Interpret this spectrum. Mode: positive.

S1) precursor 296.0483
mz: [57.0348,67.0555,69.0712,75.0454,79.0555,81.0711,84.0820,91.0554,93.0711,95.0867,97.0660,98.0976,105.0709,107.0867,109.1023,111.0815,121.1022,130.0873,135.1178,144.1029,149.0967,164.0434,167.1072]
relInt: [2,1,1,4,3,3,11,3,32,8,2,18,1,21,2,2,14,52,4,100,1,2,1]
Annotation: Fragments with one fitting formula: 95.0867 C7H11+, 93.0711 C7H9+, 84.0820 C5H10N+. No confident formula. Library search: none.
